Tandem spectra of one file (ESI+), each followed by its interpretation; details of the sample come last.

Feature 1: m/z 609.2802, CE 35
(174.1740;3)
(195.1017;16) C11H15O3+
(224.1417;2)
(236.2058;7)
(336.2316;2)
(365.2863;12) C26H37O+
(368.2020;11) C26H26NO+
(397.2502;100)
(413.3335;2)
(434.2520;3)
(436.1859;12)
(448.1882;90)
(577.2199;25)
(592.2892;2)
Call: [M+H]+ of C33H40N2O9; best candidate, uncertain: Reserpine, COC(=O)C1C2CC3c4[nH]c5cc(OC)ccc5c4CCN3CC2CC(OC(=O)c2cc(OC)c(OC)c(OC)c2)C1OC. This scan alone may not settle the call. Eluted at 4.1 min.
Possible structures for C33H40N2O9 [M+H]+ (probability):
Reserpine, COC(=O)C1C2CC3c4[nH]c5cc(OC)ccc5c4CCN3CC2CC(OC(=O)c2cc(OC)c(OC)c(OC)c2)C1OC: 51%
Methoserpidine, COC(=O)C1C2CC3c4[nH]c5ccc(OC)cc5c4CCN3CC2CC(OC(=O)c2cc(OC)c(OC)c(OC)c2)C1OC: 16%
none of these: 33%

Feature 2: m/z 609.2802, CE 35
(174.0978;3)
(195.0948;17)
(236.0950;7)
(336.2043;2)
(348.2892;2)
(365.1733;14)
(368.1728;11)
(397.2072;100)
(434.1800;3)
(436.1708;13)
(448.2396;90)
(577.2570;25) C32H37N2O8+ (loss of CH4O)
(591.3331;3)
(592.3137;3)
Call: [M+H]+ of C33H40N2O9; a weak lead is Reserpine, COC(=O)C1C2CC3c4[nH]c5cc(OC)ccc5c4CCN3CC2CC(OC(=O)c2cc(OC)c(OC)c(OC)c2)C1OC or something close to it. Eluted at 4.1 min.
Possible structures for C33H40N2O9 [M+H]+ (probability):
Reserpine, COC(=O)C1C2CC3c4[nH]c5cc(OC)ccc5c4CCN3CC2CC(OC(=O)c2cc(OC)c(OC)c(OC)c2)C1OC: 44%
Methoserpidine, COC(=O)C1C2CC3c4[nH]c5ccc(OC)cc5c4CCN3CC2CC(OC(=O)c2cc(OC)c(OC)c(OC)c2)C1OC: 9%
none of these: 47%

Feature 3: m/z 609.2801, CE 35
(174.1072;2)
(195.0738;15)
(224.0956;3)
(236.1364;8)
(336.1941;3)
(348.2261;3)
(365.2180;13) C17H33O8+
(368.2411;11) C20H34NO5+
(397.2299;100)
(434.2970;3)
(436.1409;12) C24H22NO7+
(448.2475;93) C28H34NO4+
(577.2653;26)
(592.2892;3)
Call: C33H41N2O9+; most likely C33H40N2O9 as [M+H]+. No structure assigned. This scan alone may not settle the call. Eluted at 4.1 min.
Possible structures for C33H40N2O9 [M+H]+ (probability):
Reserpine, COC(=O)C1C2CC3c4[nH]c5cc(OC)ccc5c4CCN3CC2CC(OC(=O)c2cc(OC)c(OC)c(OC)c2)C1OC: 30%
Methoserpidine, COC(=O)C1C2CC3c4[nH]c5ccc(OC)cc5c4CCN3CC2CC(OC(=O)c2cc(OC)c(OC)c(OC)c2)C1OC: 15%
none of these: 55%

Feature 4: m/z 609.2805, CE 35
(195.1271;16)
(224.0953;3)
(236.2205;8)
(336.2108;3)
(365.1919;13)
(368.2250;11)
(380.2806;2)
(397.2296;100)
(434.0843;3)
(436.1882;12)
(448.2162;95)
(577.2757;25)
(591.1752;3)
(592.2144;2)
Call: [M+H]+ of C33H40N2O9; best candidate, uncertain: Reserpine, COC(=O)C1C2CC3c4[nH]c5cc(OC)ccc5c4CCN3CC2CC(OC(=O)c2cc(OC)c(OC)c(OC)c2)C1OC. This scan alone may not settle the call. Eluted at 4.2 min.
Possible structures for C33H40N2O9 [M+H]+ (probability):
Reserpine, COC(=O)C1C2CC3c4[nH]c5cc(OC)ccc5c4CCN3CC2CC(OC(=O)c2cc(OC)c(OC)c(OC)c2)C1OC: 51%
Methoserpidine, COC(=O)C1C2CC3c4[nH]c5ccc(OC)cc5c4CCN3CC2CC(OC(=O)c2cc(OC)c(OC)c(OC)c2)C1OC: 15%
none of these: 34%

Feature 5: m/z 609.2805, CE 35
(174.1410;3)
(195.1457;16)
(236.1196;8)
(348.2121;3)
(365.2005;15) C26H25N2+
(368.2627;12)
(397.2073;100)
(434.3253;3)
(436.1805;13)
(448.2056;98)
(576.7784;3)
(577.3799;24)
(591.2955;3)
(592.2450;3)
Call: [M+H]+ of C33H40N2O9; best candidate, uncertain: Reserpine, COC(=O)C1C2CC3c4[nH]c5cc(OC)ccc5c4CCN3CC2CC(OC(=O)c2cc(OC)c(OC)c(OC)c2)C1OC. Eluted at 4.2 min.
Possible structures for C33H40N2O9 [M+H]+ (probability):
Reserpine, COC(=O)C1C2CC3c4[nH]c5cc(OC)ccc5c4CCN3CC2CC(OC(=O)c2cc(OC)c(OC)c(OC)c2)C1OC: 62%
Methoserpidine, COC(=O)C1C2CC3c4[nH]c5ccc(OC)cc5c4CCN3CC2CC(OC(=O)c2cc(OC)c(OC)c(OC)c2)C1OC: 6%
none of these: 32%

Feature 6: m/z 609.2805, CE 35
(174.1881;2)
(192.1735;2)
(195.1383;15) C12H19O2+
(224.1275;2)
(236.1713;8)
(365.1622;11)
(368.2425;12) C20H34NO5+
(397.1953;100)
(434.1488;3)
(436.1440;12)
(448.2245;86)
(577.2204;24)
(591.3124;4)
(592.2604;2)
Call: [M+H]+ of C33H40N2O9; best candidate, uncertain: Reserpine, COC(=O)C1C2CC3c4[nH]c5cc(OC)ccc5c4CCN3CC2CC(OC(=O)c2cc(OC)c(OC)c(OC)c2)C1OC. This scan alone may not settle the call. Eluted at 4.2 min.
Possible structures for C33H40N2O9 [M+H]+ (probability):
Reserpine, COC(=O)C1C2CC3c4[nH]c5cc(OC)ccc5c4CCN3CC2CC(OC(=O)c2cc(OC)c(OC)c(OC)c2)C1OC: 52%
Methoserpidine, COC(=O)C1C2CC3c4[nH]c5ccc(OC)cc5c4CCN3CC2CC(OC(=O)c2cc(OC)c(OC)c(OC)c2)C1OC: 15%
none of these: 33%

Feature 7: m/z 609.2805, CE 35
(174.1307;3)
(195.0648;14) C10H11O4+
(236.1389;7)
(336.1914;3)
(348.3804;3)
(365.2092;14)
(368.2297;11)
(397.2145;100)
(434.1725;3)
(436.2008;13)
(448.2250;90) C31H30NO2+
(577.2810;22)
(591.2860;2)
(592.2105;3)
Call: Likely Reserpine, COC(=O)C1C2CC3c4[nH]c5cc(OC)ccc5c4CCN3CC2CC(OC(=O)c2cc(OC)c(OC)c(OC)c2)C1OC or a close isomer (C33H40N2O9, [M+H]+). Eluted at 4.2 min.
Possible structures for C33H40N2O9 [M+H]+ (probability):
Reserpine, COC(=O)C1C2CC3c4[nH]c5cc(OC)ccc5c4CCN3CC2CC(OC(=O)c2cc(OC)c(OC)c(OC)c2)C1OC: 44%
Methoserpidine, COC(=O)C1C2CC3c4[nH]c5ccc(OC)cc5c4CCN3CC2CC(OC(=O)c2cc(OC)c(OC)c(OC)c2)C1OC: 23%
COC(=O)C1=C(OC)C(OC(=O)c2cc(OC)c(OC)c(OC)c2)CC2CN3CCC4c5ccc(OC)cc5NC4C3CC12: 4%
none of these: 29%

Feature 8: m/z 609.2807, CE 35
(174.1137;3)
(195.0462;15)
(224.2060;2)
(236.1457;8) C17H18N+
(365.2105;13)
(368.2410;10) C20H34NO5+
(397.2145;100)
(404.2298;2)
(434.1904;3)
(436.2175;13)
(448.2297;88)
(577.2670;26)
(591.2770;3)
(592.3014;2)
Call: [M+H]+ of C33H40N2O9; best candidate, uncertain: Reserpine, COC(=O)C1C2CC3c4[nH]c5cc(OC)ccc5c4CCN3CC2CC(OC(=O)c2cc(OC)c(OC)c(OC)c2)C1OC. Eluted at 4.3 min.
Possible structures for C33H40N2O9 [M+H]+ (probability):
Reserpine, COC(=O)C1C2CC3c4[nH]c5cc(OC)ccc5c4CCN3CC2CC(OC(=O)c2cc(OC)c(OC)c(OC)c2)C1OC: 62%
none of these: 38%

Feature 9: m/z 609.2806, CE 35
(174.1282;2)
(195.1654;16)
(224.2376;2)
(236.1349;8)
(348.2409;2)
(365.2046;14)
(368.2727;10)
(397.1784;100)
(434.1891;2)
(436.2345;11) C23H34NO7+
(448.2141;88) C27H30NO5+
(577.2720;24)
(591.2451;3)
(592.1835;2)
Call: [M+H]+ of C33H40N2O9; best candidate, uncertain: Reserpine, COC(=O)C1C2CC3c4[nH]c5cc(OC)ccc5c4CCN3CC2CC(OC(=O)c2cc(OC)c(OC)c(OC)c2)C1OC. This scan alone may not settle the call. Eluted at 4.4 min.
Possible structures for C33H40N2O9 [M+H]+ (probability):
Reserpine, COC(=O)C1C2CC3c4[nH]c5cc(OC)ccc5c4CCN3CC2CC(OC(=O)c2cc(OC)c(OC)c(OC)c2)C1OC: 54%
Methoserpidine, COC(=O)C1C2CC3c4[nH]c5ccc(OC)cc5c4CCN3CC2CC(OC(=O)c2cc(OC)c(OC)c(OC)c2)C1OC: 18%
COc1ccc2[nH]c3c(c2c1)CCN1CC2CC(OC(=O)c4cc(OC)c(OC)c(OC)c4)C(OC)C(OC(C)=O)C2CC31: 4%
COc1ccc2c3c([nH]c2c1)C1CC2C(CC(OC(=O)c4cc(OC)c(OC)c(OC)c4)C(OC)C2OC(C)=O)CN1CC3: 3%
COC(=O)C1C2CC3c4[nH]c5cc(CO)ccc5c4CCN3CC2CC(OC(=O)c2cc(OC)c(OC)c(OC)c2)C1OC: 3%
none of these: 18%

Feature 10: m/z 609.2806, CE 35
(195.0710;18)
(224.1016;3)
(236.1718;8)
(365.1235;12) C18H21O8+
(366.2944;5)
(368.1636;13) C25H22NO2+
(395.2345;8)
(397.2073;100)
(398.2177;23) C20H32NO7+
(436.0868;15)
(448.2222;94)
(449.2245;21)
(577.3147;25)
(578.2762;6)
Call: [M+H]+ of C33H40N2O9; best candidate, uncertain: Reserpine, COC(=O)C1C2CC3c4[nH]c5cc(OC)ccc5c4CCN3CC2CC(OC(=O)c2cc(OC)c(OC)c(OC)c2)C1OC. Eluted at 4.4 min.
Possible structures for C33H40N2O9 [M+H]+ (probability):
Reserpine, COC(=O)C1C2CC3c4[nH]c5cc(OC)ccc5c4CCN3CC2CC(OC(=O)c2cc(OC)c(OC)c(OC)c2)C1OC: 56%
Methoserpidine, COC(=O)C1C2CC3c4[nH]c5ccc(OC)cc5c4CCN3CC2CC(OC(=O)c2cc(OC)c(OC)c(OC)c2)C1OC: 19%
none of these: 25%

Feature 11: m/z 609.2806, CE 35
(195.1038;17)
(236.0932;8) C12H14NO4+
(365.2505;13)
(366.2690;4)
(368.1448;14)
(395.2747;11) C30H35+
(397.2048;100)
(398.2615;23)
(434.2766;3)
(436.1014;14) C23H18NO8+
(448.2000;94)
(449.2220;19) C30H29N2O2+
(577.2817;23)
(578.2940;8)
Call: [M+H]+ of C33H40N2O9; best candidate, uncertain: Reserpine, COC(=O)C1C2CC3c4[nH]c5cc(OC)ccc5c4CCN3CC2CC(OC(=O)c2cc(OC)c(OC)c(OC)c2)C1OC. Eluted at 4.5 min.
Possible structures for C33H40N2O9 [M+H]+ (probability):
Reserpine, COC(=O)C1C2CC3c4[nH]c5cc(OC)ccc5c4CCN3CC2CC(OC(=O)c2cc(OC)c(OC)c(OC)c2)C1OC: 58%
Methoserpidine, COC(=O)C1C2CC3c4[nH]c5ccc(OC)cc5c4CCN3CC2CC(OC(=O)c2cc(OC)c(OC)c(OC)c2)C1OC: 20%
COc1ccc2[nH]c3c(c2c1)CCN1CC2CC(OC(=O)c4cc(OC)c(OC)c(OC)c4)C(OC)C(OC(C)=O)C2CC31: 4%
COc1ccc2c3c([nH]c2c1)C1CC2C(CC(OC(=O)c4cc(OC)c(OC)c(OC)c4)C(OC)C2OC(C)=O)CN1CC3: 4%
COC(=O)C1C2CC3c4[nH]c5cc(CO)ccc5c4CCN3CC2CC(OC(=O)c2cc(OC)c(OC)c(OC)c2)C1OC: 4%
none of these: 10%

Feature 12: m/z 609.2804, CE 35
(195.0935;18) C13H11N2+
(236.1679;9)
(365.2009;12) C26H25N2+
(366.2437;4) C24H32NO2+
(368.2183;11)
(395.2423;7)
(396.2695;4) C29H34N+
(397.2771;100)
(398.2898;22)
(436.1967;14) C22H30NO8+
(448.1899;93) C30H26NO3+
(449.3091;22) C30H41O3+
(577.2144;22)
(578.3578;8)
Call: [M+H]+ of C33H40N2O9; best candidate, uncertain: Reserpine, COC(=O)C1C2CC3c4[nH]c5cc(OC)ccc5c4CCN3CC2CC(OC(=O)c2cc(OC)c(OC)c(OC)c2)C1OC. Eluted at 4.5 min.
Possible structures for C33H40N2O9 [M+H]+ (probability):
Reserpine, COC(=O)C1C2CC3c4[nH]c5cc(OC)ccc5c4CCN3CC2CC(OC(=O)c2cc(OC)c(OC)c(OC)c2)C1OC: 56%
none of these: 44%

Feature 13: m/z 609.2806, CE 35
(174.1349;4)
(195.0806;16) C14H11O+
(236.1395;8)
(365.2258;14)
(366.2179;4)
(368.2014;11) C26H26NO+
(395.2611;9)
(397.1954;100)
(398.3311;22)
(436.1263;13)
(448.2141;92) C27H30NO5+
(449.2141;21)
(577.2908;20)
(578.2467;7)
Call: [M+H]+ of C33H40N2O9; best candidate, uncertain: Reserpine, COC(=O)C1C2CC3c4[nH]c5cc(OC)ccc5c4CCN3CC2CC(OC(=O)c2cc(OC)c(OC)c(OC)c2)C1OC. This scan alone may not settle the call. Eluted at 4.5 min.
Possible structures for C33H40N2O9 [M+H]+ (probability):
Reserpine, COC(=O)C1C2CC3c4[nH]c5cc(OC)ccc5c4CCN3CC2CC(OC(=O)c2cc(OC)c(OC)c(OC)c2)C1OC: 54%
Methoserpidine, COC(=O)C1C2CC3c4[nH]c5ccc(OC)cc5c4CCN3CC2CC(OC(=O)c2cc(OC)c(OC)c(OC)c2)C1OC: 18%
COc1ccc2[nH]c3c(c2c1)CCN1CC2CC(OC(=O)c4cc(OC)c(OC)c(OC)c4)C(OC)C(OC(C)=O)C2CC31: 4%
COc1ccc2c3c([nH]c2c1)C1CC2C(CC(OC(=O)c4cc(OC)c(OC)c(OC)c4)C(OC)C2OC(C)=O)CN1CC3: 3%
COC(=O)C1C2CC3c4[nH]c5cc(CO)ccc5c4CCN3CC2CC(OC(=O)c2cc(OC)c(OC)c(OC)c2)C1OC: 3%
none of these: 18%

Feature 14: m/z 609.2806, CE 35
(195.1491;16) C11H19N2O+
(236.2327;8)
(365.2864;12) C26H37O+
(366.3612;4)
(368.2072;9) C19H30NO6+
(395.2534;10) C21H35N2O5+
(397.1968;100)
(398.2480;22) C28H32NO+
(436.1741;14) C25H26NO6+
(448.2107;89) C27H30NO5+
(449.1993;22)
(577.2189;22)
(578.2569;8)
(592.2502;3)
Call: [M+H]+ of C33H40N2O9; best candidate, uncertain: Reserpine, COC(=O)C1C2CC3c4[nH]c5cc(OC)ccc5c4CCN3CC2CC(OC(=O)c2cc(OC)c(OC)c(OC)c2)C1OC. This scan alone may not settle the call. Eluted at 4.6 min.
Possible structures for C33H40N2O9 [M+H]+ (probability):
Reserpine, COC(=O)C1C2CC3c4[nH]c5cc(OC)ccc5c4CCN3CC2CC(OC(=O)c2cc(OC)c(OC)c(OC)c2)C1OC: 52%
Methoserpidine, COC(=O)C1C2CC3c4[nH]c5ccc(OC)cc5c4CCN3CC2CC(OC(=O)c2cc(OC)c(OC)c(OC)c2)C1OC: 11%
none of these: 37%

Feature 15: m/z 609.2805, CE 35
(174.0919;4)
(195.0736;17)
(224.0591;2)
(236.1654;8) C14H22NO2+
(348.3632;2)
(365.2159;13) C17H33O8+
(368.3354;10)
(397.2253;100)
(434.2643;3)
(436.2960;12)
(448.2062;98)
(577.2756;24)
(591.2109;3)
(592.3020;3)
Call: [M+H]+ of C33H40N2O9; best candidate, uncertain: Reserpine, COC(=O)C1C2CC3c4[nH]c5cc(OC)ccc5c4CCN3CC2CC(OC(=O)c2cc(OC)c(OC)c(OC)c2)C1OC. This scan alone may not settle the call. Eluted at 4.6 min.
Possible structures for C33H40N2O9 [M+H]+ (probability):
Reserpine, COC(=O)C1C2CC3c4[nH]c5cc(OC)ccc5c4CCN3CC2CC(OC(=O)c2cc(OC)c(OC)c(OC)c2)C1OC: 58%
Methoserpidine, COC(=O)C1C2CC3c4[nH]c5ccc(OC)cc5c4CCN3CC2CC(OC(=O)c2cc(OC)c(OC)c(OC)c2)C1OC: 11%
none of these: 31%

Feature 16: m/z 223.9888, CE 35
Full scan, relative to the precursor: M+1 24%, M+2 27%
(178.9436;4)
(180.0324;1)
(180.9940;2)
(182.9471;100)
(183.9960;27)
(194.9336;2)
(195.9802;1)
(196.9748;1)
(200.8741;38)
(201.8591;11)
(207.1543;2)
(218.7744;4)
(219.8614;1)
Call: Likely inorganic or metal-containing ion. Eluted at 4.6 min.

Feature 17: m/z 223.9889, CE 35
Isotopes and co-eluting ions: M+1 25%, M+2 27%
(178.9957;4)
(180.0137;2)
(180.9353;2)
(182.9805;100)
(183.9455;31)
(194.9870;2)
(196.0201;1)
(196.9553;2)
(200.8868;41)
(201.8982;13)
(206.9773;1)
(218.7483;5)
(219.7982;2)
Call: Likely inorganic or metal-containing ion. Eluted at 4.7 min.

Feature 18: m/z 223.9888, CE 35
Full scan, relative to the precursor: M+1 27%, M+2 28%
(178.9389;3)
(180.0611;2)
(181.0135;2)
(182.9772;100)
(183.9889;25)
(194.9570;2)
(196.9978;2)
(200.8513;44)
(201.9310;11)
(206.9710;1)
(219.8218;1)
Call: Likely inorganic or metal-containing ion. Eluted at 4.7 min.

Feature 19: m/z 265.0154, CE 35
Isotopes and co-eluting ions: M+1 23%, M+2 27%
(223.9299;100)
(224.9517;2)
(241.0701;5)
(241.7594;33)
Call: Likely inorganic or metal-containing ion. Eluted at 4.7 min.

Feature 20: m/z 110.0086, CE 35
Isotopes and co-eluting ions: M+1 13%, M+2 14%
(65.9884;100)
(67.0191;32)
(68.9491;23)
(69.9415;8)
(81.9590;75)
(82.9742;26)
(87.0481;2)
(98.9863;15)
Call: Likely inorganic or metal-containing ion. This scan alone may not settle the call. Eluted at 4.7 min.

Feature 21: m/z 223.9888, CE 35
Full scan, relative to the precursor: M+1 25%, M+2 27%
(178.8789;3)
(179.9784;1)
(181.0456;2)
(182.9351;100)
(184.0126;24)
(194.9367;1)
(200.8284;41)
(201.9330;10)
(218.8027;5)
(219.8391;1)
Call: Likely inorganic or metal-containing ion. Eluted at 4.7 min.

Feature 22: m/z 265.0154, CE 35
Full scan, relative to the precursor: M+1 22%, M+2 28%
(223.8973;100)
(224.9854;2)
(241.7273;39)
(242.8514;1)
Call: Likely inorganic or metal-containing ion. Eluted at 4.7 min.

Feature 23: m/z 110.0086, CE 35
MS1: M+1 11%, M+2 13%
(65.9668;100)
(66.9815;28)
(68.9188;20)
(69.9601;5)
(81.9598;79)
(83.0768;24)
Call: Likely inorganic or metal-containing ion. This scan alone may not settle the call. Eluted at 4.7 min.

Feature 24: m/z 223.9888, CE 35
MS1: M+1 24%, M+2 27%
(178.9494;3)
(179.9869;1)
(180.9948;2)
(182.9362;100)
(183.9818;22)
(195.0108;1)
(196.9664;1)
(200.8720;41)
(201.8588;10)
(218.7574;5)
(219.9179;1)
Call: Likely inorganic or metal-containing ion. Eluted at 4.7 min.

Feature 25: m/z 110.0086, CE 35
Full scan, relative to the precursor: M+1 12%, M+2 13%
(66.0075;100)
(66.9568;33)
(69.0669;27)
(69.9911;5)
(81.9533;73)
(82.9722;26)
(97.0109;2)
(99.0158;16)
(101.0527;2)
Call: Likely inorganic or metal-containing ion. This scan alone may not settle the call. Eluted at 4.7 min.

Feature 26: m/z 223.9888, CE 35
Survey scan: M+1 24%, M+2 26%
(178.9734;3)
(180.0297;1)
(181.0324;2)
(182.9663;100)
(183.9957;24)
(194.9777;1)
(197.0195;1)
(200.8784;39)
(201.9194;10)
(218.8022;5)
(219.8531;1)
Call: Likely inorganic or metal-containing ion. Eluted at 4.7 min.

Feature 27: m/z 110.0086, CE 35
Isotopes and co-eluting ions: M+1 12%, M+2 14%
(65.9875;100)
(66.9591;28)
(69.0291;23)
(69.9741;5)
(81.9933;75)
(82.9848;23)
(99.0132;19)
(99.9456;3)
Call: Likely inorganic or metal-containing ion. This scan alone may not settle the call. Eluted at 4.8 min.

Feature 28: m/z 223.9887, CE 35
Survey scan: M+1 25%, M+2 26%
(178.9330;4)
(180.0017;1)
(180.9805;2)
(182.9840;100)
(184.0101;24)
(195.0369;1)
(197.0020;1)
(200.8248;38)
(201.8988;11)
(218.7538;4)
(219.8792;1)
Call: Likely inorganic or metal-containing ion. Eluted at 4.8 min.

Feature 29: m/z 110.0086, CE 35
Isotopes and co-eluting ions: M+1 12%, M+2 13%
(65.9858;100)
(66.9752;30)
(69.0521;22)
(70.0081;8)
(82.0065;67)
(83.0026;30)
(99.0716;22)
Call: Likely inorganic or metal-containing ion. This scan alone may not settle the call. Eluted at 4.8 min.

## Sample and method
Species named by the depositors: Cucurbita maxima
Acquired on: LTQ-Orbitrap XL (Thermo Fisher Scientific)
Sample: isolate: KDRI2022_SE67_CM0001; organism: Cucurbita maxima; tissue: fruit; treatment: raw
Dataset: LC-MS analysis of boiled squash
